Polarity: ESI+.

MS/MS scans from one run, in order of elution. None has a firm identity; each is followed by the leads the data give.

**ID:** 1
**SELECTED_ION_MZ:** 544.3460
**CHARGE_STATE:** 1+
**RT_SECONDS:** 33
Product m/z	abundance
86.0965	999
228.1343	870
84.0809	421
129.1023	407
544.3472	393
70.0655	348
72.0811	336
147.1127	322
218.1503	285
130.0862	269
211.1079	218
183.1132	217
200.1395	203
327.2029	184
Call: Low-mass fragments fit 147.1127 C6H15N2O2+, 129.1023 C6H13N2O+, 86.0965 C5H12N+, 84.0809 C5H10N+, 72.0811 C4H10N+, 70.0655 C4H8N+. Often a marker: 86.0965 (leucine or isoleucine immonium), 84.0809 (lysine or pipecolate immonium), 70.0655 (proline immonium); isomers are possible.

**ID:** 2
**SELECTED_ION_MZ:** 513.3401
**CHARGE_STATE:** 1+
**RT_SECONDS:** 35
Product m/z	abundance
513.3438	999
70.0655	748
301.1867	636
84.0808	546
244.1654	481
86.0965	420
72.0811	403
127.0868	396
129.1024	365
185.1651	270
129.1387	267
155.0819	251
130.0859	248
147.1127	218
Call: Low-mass fragments fit 155.0819 C7H11N2O2+, 147.1127 C6H15N2O2+, 129.1387 C7H17N2+, 129.1024 C6H13N2O+, 127.0868 C6H11N2O+, 86.0965 C5H12N+, 84.0808 C5H10N+, 72.0811 C4H10N+, 70.0655 C4H8N+. Often a marker: 86.0965 (leucine or isoleucine immonium), 84.0808 (lysine or pipecolate immonium), 70.0655 (proline immonium); isomers are possible.

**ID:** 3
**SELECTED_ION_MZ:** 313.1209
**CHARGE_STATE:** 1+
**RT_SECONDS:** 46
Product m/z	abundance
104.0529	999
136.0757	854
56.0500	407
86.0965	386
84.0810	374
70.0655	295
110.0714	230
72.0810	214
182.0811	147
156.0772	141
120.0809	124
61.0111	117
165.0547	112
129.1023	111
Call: C14H21N2O4S+; most likely C14H20N2O4S as [M+H]+. No structure assigned. Class: Carboxylic acids and derivatives.
Structure candidates for C14H20N2O4S [M+H]+, most likely first: Methionyl-tyrosine, CSCCC(N)C(=O)NC(Cc1ccc(O)cc1)C(=O)O: 49%; Tyr-Met, CSCCC(NC(=O)C(N)Cc1ccc(O)cc1)C(=O)O: 4%; not listed: 47%
Peak assignments: 182.0811 C9H12NO3+; 165.0547 C9H9O3+; 136.0757 C8H10NO+; 129.1023 C6H13N2O+; 120.0809 C8H10N+; 104.0529 C4H10NS+; 86.0965 C5H12N+; 84.0810 C5H10N+; 72.0810 C4H10N+; 70.0655 C4H8N+; 61.0111 C2H5S+; 56.0500 C3H6N+

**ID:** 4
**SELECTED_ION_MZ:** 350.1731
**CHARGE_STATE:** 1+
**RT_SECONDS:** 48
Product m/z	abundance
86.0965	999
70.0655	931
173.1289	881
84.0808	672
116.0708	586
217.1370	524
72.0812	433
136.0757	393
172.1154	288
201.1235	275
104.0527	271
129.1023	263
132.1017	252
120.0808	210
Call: Low-mass fragments fit 136.0757 C8H10NO+, 129.1023 C6H13N2O+, 120.0808 C8H10N+, 116.0708 C5H10NO2+, 86.0965 C5H12N+, 84.0808 C5H10N+, 72.0812 C4H10N+, 70.0655 C4H8N+. Often a marker: 136.0757 (tyrosine immonium), 120.0808 (phenylalanine immonium), 86.0965 (leucine or isoleucine immonium); isomers are possible. Ranked ion formulas (unconfirmed): C14H28N3O5S+, score 0.11.

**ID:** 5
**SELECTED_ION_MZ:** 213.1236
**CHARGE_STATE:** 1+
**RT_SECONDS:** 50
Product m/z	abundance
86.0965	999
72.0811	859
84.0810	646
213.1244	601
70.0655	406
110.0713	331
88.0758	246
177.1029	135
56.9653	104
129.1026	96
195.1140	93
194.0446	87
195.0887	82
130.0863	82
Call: C10H17N2O3+; most likely C10H16N2O3 as [M+H]+. No structure assigned.
Structure candidates for C10H16N2O3 [M+H]+, most likely first: Pro-Pro, O=C(O)C1CCCN1C(=O)C1CCCN1: 20%; not listed: 80%
Peak assignments: 213.1244 C10H17N2O3+ precursor; 177.1029 C10H13N2O+ (2 H2O lost); 130.0863 C6H12NO2+ (C4H5NO lost); 129.1026 C6H13N2O+ (C4H4O2 lost); 88.0758 C4H10NO+; 86.0965 C5H12N+; 84.0810 C5H10N+; 72.0811 C4H10N+; 70.0655 C4H8N+

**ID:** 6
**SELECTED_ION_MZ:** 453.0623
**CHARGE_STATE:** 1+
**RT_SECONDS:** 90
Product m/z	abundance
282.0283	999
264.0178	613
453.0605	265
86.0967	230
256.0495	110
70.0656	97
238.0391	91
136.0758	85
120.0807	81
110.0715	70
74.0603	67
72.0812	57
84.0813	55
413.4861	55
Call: Low-mass fragments fit 136.0758 C8H10NO+, 120.0807 C8H10N+, 86.0967 C5H12N+, 84.0813 C5H10N+, 74.0603 C3H8NO+, 72.0812 C4H10N+, 70.0656 C4H8N+. Often a marker: 86.0967 (leucine or isoleucine immonium); isomers are possible.

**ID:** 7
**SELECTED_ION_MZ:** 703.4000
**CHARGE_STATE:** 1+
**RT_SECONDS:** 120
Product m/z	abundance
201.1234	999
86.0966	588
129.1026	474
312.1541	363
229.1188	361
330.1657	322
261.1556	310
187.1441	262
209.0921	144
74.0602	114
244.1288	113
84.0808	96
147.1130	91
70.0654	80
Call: Low-mass fragments fit 147.1130 C6H15N2O2+, 129.1026 C6H13N2O+, 86.0966 C5H12N+, 84.0808 C5H10N+, 74.0602 C3H8NO+, 70.0654 C4H8N+. Often a marker: 86.0966 (leucine or isoleucine immonium); isomers are possible.

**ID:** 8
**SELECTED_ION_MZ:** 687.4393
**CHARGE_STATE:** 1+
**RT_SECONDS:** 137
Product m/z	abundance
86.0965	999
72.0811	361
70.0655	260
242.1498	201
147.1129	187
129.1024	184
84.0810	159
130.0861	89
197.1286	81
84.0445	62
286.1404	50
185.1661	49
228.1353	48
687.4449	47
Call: Best ion formula, uncertain: C31H59N8O9+.
Peak assignments: 687.4449 C31H59N8O9+ precursor; 242.1498 C11H20N3O3+; 228.1353 C10H18N3O3+; 197.1286 C10H17N2O2+; 147.1129 C6H15N2O2+; 130.0861 C6H12NO2+; 129.1024 C6H13N2O+; 86.0965 C5H12N+; 84.0810 C5H10N+; 84.0445 C4H6NO+; 72.0811 C4H10N+; 70.0655 C4H8N+
